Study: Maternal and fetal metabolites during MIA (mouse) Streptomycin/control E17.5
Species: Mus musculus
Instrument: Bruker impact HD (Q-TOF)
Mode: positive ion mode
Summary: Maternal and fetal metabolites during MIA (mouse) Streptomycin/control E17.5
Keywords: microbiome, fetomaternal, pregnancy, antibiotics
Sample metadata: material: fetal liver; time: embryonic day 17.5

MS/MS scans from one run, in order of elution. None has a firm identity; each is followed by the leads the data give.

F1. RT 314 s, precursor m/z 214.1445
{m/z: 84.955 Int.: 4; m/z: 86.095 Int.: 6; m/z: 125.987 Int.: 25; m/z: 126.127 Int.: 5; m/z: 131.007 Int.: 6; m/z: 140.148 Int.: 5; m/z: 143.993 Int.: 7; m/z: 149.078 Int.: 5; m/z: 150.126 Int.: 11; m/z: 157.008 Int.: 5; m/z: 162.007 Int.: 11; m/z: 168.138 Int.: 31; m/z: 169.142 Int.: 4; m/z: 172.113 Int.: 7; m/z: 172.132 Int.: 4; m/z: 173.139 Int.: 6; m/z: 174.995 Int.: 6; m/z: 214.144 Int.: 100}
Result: Composition C11H20NO3+; not identified further. A better scan would help confirm this.

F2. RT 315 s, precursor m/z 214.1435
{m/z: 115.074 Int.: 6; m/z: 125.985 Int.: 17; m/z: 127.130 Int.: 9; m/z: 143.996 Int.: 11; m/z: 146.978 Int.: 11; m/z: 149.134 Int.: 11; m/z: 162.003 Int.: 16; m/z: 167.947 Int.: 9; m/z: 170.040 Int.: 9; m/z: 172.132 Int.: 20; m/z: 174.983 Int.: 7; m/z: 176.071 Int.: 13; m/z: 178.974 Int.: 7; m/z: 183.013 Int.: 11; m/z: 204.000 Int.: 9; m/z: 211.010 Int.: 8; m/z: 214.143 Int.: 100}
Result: Ion formula probably C11H20NO3+. A better scan would help confirm this.

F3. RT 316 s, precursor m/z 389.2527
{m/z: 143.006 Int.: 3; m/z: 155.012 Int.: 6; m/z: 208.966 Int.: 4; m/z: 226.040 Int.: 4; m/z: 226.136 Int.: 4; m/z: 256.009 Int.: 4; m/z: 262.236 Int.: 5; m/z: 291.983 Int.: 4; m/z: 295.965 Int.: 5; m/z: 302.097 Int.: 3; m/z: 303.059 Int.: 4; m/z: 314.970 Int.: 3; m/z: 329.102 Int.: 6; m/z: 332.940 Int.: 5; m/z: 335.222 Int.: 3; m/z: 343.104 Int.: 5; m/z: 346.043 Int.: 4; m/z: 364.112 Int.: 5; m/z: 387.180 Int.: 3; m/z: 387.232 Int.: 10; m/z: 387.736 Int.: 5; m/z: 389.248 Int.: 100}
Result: Losses from the precursor: 3 H2O to 335.222.
